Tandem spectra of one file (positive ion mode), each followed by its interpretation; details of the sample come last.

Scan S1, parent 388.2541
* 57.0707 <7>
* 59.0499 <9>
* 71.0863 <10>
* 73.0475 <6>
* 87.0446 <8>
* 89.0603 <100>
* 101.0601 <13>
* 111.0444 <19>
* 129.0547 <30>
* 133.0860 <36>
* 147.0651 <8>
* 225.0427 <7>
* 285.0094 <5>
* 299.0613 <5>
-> By mass alone: 111.0444 C6H7O2+, 101.0601 C5H9O2+, 89.0603 C4H9O2+, 87.0446 C4H7O2+, 71.0863 C5H11+, 59.0499 C3H7O+, 57.0707 C4H9+. Commonly read as 89.0603 (polyethylene glycol unit), though other structures fit. It comes off at 60.9 min.

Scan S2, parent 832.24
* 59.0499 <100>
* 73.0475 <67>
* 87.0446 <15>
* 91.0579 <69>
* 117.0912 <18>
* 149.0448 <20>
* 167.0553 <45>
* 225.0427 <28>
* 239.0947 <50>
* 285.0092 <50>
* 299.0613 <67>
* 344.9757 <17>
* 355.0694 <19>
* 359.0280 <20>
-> Reads as siloxane background ion. It comes off at 60.9 min.

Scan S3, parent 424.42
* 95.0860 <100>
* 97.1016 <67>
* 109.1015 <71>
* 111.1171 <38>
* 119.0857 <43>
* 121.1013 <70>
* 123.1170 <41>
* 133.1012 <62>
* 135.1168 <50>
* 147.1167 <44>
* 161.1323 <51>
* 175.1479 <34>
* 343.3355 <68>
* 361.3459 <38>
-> By mass alone: 135.1168 C10H15+, 123.1170 C9H15+, 121.1013 C9H13+, 119.0857 C9H11+, 111.1171 C8H15+, 109.1015 C8H13+, 97.1016 C7H13+, 95.0860 C7H11+. It comes off at 60.9 min.

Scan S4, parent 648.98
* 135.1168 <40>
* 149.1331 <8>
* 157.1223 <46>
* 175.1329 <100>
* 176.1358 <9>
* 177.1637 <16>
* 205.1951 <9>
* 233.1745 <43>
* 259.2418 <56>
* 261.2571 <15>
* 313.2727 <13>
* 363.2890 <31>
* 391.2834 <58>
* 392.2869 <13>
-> By mass alone: 149.1331 C11H17+, 135.1168 C10H15+. It comes off at 61.0 min.

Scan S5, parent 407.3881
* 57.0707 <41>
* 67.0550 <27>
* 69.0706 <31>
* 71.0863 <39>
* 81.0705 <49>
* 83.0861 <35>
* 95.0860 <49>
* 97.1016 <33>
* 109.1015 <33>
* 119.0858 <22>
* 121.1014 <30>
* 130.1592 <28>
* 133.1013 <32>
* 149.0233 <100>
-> By mass alone: 130.1592 C8H20N+, 121.1014 C9H13+, 119.0858 C9H11+, 109.1015 C8H13+, 97.1016 C7H13+, 95.0860 C7H11+, 83.0861 C6H11+, 81.0705 C6H9+, 71.0863 C5H11+, 69.0706 C5H9+, 67.0550 C5H7+, 57.0707 C4H9+. It comes off at 61.1 min.

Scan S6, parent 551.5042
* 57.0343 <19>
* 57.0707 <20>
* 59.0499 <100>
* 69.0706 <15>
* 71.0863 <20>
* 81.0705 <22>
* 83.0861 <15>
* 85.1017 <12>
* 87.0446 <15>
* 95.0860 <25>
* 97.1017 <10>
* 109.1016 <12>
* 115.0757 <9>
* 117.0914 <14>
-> By mass alone: 117.0914 C6H13O2+, 115.0757 C6H11O2+, 109.1016 C8H13+, 97.1017 C7H13+, 95.0860 C7H11+, 87.0446 C4H7O2+, 85.1017 C6H13+, 83.0861 C6H11+, 81.0705 C6H9+, 71.0863 C5H11+, 69.0706 C5H9+, 59.0499 C3H7O+, 57.0707 C4H9+, 57.0343 C3H5O+. It comes off at 61.1 min.

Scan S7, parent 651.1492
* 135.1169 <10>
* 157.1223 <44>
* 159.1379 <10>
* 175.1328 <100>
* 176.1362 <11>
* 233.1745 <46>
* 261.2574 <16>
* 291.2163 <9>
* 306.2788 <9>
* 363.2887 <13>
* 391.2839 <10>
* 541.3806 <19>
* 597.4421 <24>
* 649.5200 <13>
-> By mass alone: 135.1169 C10H15+. It comes off at 61.1 min.

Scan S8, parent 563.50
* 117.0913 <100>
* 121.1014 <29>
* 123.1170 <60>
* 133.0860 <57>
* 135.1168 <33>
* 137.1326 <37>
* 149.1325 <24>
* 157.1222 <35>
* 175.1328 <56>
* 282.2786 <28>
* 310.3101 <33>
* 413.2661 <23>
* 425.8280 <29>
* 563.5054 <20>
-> By mass alone: 149.1325 C11H17+, 137.1326 C10H17+, 135.1168 C10H15+, 123.1170 C9H15+, 121.1014 C9H13+, 117.0913 C6H13O2+. It comes off at 61.1 min.

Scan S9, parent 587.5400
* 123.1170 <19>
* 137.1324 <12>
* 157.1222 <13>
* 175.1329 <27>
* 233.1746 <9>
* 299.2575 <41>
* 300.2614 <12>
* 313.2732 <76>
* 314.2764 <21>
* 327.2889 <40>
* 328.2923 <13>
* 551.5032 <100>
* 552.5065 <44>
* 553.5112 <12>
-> By mass alone: 137.1324 C10H17+, 123.1170 C9H15+. It comes off at 61.2 min.

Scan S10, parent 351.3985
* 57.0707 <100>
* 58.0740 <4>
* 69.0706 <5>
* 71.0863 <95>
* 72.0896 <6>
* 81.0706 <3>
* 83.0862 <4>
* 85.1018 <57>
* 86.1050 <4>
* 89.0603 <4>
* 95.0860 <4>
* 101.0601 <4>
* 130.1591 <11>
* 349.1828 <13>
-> By mass alone: 130.1591 C8H20N+, 85.1018 C6H13+, 71.0863 C5H11+, 57.0707 C4H9+. It comes off at 61.2 min.

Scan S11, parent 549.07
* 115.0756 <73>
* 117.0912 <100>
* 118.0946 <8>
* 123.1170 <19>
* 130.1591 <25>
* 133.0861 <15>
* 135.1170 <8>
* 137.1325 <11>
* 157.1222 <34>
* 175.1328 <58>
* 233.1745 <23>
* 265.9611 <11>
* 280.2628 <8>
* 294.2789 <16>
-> By mass alone: 137.1325 C10H17+, 135.1170 C10H15+, 130.1591 C8H20N+, 123.1170 C9H15+, 117.0912 C6H13O2+, 115.0756 C6H11O2+. It comes off at 61.2 min.

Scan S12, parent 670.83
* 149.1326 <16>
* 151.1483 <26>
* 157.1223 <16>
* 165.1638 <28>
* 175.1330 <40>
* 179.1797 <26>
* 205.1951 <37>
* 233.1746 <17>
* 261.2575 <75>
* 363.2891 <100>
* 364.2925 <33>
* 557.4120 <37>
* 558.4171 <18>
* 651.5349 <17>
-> By mass alone: 165.1638 C12H21+, 151.1483 C11H19+, 149.1326 C11H17+. It comes off at 61.2 min.

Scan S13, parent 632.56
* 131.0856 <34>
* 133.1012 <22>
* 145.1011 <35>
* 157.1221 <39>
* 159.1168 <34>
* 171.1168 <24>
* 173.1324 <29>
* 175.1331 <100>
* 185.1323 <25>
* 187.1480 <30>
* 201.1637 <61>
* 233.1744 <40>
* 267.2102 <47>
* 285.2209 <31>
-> By mass alone: 159.1168 C12H15+, 145.1011 C11H13+, 131.0856 C10H11+. It comes off at 61.3 min.

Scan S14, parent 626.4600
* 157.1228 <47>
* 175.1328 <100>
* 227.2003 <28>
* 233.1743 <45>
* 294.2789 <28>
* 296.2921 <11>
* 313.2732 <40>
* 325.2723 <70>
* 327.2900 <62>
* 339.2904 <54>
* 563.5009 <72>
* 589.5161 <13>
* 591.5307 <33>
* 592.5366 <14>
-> By mass alone: 157.1228 C9H17O2+. It comes off at 61.3 min.

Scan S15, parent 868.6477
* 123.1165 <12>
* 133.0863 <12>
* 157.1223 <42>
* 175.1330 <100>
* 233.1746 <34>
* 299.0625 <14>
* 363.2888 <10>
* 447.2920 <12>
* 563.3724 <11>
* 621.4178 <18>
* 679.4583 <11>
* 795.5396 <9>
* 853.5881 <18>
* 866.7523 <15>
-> No annotation. It comes off at 61.3 min.

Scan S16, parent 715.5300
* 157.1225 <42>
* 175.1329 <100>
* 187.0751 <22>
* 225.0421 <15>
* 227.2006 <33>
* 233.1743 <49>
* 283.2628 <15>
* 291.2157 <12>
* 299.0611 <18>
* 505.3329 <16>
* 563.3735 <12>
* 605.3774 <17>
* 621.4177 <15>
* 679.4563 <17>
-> Unknown. It comes off at 61.3 min.

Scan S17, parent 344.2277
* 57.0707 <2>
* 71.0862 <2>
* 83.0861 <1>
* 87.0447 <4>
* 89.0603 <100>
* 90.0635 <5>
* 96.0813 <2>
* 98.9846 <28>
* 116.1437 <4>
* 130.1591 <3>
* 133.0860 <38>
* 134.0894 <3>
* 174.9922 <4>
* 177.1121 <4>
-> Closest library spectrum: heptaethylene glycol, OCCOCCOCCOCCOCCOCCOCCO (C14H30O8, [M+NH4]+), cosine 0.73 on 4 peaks; too weak to name it. By mass alone: 89.0603 C4H9O2+. Commonly read as 89.0603 (polyethylene glycol unit), though other structures fit. It comes off at 61.3 min.

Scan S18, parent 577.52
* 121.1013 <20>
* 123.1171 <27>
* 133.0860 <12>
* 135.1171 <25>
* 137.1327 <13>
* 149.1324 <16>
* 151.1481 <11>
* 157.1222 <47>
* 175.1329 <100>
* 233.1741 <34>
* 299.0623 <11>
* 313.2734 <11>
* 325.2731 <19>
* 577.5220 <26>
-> By mass alone: 151.1481 C11H19+, 137.1327 C10H17+, 135.1171 C10H15+, 123.1171 C9H15+, 121.1013 C9H13+. It comes off at 61.4 min.

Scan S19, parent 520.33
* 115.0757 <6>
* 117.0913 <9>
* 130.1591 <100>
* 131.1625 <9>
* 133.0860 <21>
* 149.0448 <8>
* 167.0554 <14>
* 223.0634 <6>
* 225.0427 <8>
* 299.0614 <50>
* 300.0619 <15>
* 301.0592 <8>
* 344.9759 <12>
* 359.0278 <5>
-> By mass alone: 130.1591 C8H20N+, 117.0913 C6H13O2+, 115.0757 C6H11O2+. It comes off at 61.4 min.

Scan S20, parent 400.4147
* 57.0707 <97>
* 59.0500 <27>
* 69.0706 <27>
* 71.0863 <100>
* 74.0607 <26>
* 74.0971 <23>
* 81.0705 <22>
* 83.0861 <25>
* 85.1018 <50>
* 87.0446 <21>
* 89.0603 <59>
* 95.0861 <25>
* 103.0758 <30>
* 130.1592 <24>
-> By mass alone: 130.1592 C8H20N+, 103.0758 C5H11O2+, 95.0861 C7H11+, 89.0603 C4H9O2+, 87.0446 C4H7O2+, 85.1018 C6H13+, 83.0861 C6H11+, 81.0705 C6H9+, 74.0971 C4H12N+, 74.0607 C3H8NO+, 71.0863 C5H11+, 69.0706 C5H9+, 59.0500 C3H7O+, 57.0707 C4H9+. Commonly read as 89.0603 (polyethylene glycol unit), though other structures fit. It comes off at 61.4 min.

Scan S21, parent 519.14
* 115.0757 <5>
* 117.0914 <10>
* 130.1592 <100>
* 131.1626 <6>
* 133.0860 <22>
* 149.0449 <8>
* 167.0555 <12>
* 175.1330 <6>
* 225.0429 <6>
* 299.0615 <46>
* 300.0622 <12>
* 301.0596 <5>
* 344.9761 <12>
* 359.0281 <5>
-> By mass alone: 130.1592 C8H20N+, 117.0914 C6H13O2+, 115.0757 C6H11O2+. It comes off at 61.4 min.

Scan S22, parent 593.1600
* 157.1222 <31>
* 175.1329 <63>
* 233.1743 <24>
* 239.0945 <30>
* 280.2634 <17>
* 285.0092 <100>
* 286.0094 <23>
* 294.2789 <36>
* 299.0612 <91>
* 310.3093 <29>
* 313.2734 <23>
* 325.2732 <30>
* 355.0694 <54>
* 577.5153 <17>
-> No confident match or formula. It comes off at 61.4 min.

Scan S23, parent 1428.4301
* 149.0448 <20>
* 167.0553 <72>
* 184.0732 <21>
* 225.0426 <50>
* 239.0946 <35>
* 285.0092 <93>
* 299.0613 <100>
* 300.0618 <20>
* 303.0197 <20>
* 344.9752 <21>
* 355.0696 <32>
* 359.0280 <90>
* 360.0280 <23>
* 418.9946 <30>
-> Reads as siloxane background ion. It comes off at 61.4 min.

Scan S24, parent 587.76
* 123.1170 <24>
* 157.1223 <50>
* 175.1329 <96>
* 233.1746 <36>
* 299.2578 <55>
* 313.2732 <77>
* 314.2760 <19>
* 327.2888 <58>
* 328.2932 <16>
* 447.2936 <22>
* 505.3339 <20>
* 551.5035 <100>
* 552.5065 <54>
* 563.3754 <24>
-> By mass alone: 123.1170 C9H15+. It comes off at 61.4 min.

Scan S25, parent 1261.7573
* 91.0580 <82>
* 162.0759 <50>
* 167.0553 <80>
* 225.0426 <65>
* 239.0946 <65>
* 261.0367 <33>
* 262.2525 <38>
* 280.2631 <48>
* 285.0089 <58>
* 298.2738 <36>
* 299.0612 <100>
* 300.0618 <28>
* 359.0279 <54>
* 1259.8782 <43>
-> Unknown. It comes off at 61.4 min.

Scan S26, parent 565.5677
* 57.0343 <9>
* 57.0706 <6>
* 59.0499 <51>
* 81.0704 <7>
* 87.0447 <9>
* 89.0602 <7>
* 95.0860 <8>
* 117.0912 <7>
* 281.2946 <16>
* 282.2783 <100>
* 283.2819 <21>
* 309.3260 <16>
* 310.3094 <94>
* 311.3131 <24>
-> By mass alone: 95.0860 C7H11+, 89.0602 C4H9O2+, 87.0447 C4H7O2+, 81.0704 C6H9+, 59.0499 C3H7O+, 57.0706 C4H9+, 57.0343 C3H5O+. It comes off at 61.4 min.

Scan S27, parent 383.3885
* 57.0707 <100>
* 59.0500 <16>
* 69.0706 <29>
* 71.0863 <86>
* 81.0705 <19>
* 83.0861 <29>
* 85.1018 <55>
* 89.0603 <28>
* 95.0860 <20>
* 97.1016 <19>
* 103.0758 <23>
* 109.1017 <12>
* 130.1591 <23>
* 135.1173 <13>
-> By mass alone: 135.1173 C10H15+, 130.1591 C8H20N+, 109.1017 C8H13+, 103.0758 C5H11O2+, 97.1016 C7H13+, 95.0860 C7H11+, 89.0603 C4H9O2+, 85.1018 C6H13+, 83.0861 C6H11+, 81.0705 C6H9+, 71.0863 C5H11+, 69.0706 C5H9+, 59.0500 C3H7O+, 57.0707 C4H9+. Commonly read as 89.0603 (polyethylene glycol unit), though other structures fit. It comes off at 61.5 min.

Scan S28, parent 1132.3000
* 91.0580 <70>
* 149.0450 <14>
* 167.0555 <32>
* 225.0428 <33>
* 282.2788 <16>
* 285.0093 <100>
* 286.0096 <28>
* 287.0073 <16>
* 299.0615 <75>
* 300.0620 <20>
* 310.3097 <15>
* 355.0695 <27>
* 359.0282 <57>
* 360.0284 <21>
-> Reads as siloxane background ion. It comes off at 61.5 min.

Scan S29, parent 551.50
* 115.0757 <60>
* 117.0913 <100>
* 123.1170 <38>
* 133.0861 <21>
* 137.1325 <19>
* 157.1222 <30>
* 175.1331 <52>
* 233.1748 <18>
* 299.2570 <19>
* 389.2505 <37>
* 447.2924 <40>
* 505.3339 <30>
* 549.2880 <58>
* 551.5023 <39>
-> By mass alone: 137.1325 C10H17+, 123.1170 C9H15+, 117.0913 C6H13O2+, 115.0757 C6H11O2+. It comes off at 61.5 min.

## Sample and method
Sample origin: Theonella swinhoei
Instrument: Q Exactive
Preparation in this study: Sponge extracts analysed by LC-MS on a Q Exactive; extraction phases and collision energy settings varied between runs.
Title: Theonella swinhoei (white chemotype)
MassIVE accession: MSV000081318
